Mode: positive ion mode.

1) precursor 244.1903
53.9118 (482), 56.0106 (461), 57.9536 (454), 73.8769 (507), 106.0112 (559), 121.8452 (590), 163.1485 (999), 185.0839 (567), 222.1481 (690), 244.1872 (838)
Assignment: Ion formula probably C13H26NO3+. Retention time: 8.3 min.

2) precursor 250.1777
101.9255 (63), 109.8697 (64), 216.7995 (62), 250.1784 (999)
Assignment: Ion formula probably C13H25NNaO2+. This ion alone may not settle the call. Retention time: 8.3 min.

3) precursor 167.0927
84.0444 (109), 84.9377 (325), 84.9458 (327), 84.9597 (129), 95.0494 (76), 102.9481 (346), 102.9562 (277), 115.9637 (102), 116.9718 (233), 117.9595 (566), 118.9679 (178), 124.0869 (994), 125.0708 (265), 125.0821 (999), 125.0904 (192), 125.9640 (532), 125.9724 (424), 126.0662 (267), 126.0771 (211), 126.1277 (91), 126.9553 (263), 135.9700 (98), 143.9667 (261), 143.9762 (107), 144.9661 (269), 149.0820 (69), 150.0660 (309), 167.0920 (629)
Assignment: Ion formula probably C7H11N4O+. The call may need more than this one scan. Retention time: 8.9 min.

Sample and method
Sample origin: Rattus norvegicus
Mass spectrometer: Q Exactive
Setting: site MI
Extract: 50% MeOH
Method: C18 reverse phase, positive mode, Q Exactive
Material: cecum
Study: CMI - SEED - Cecum Metabolomics
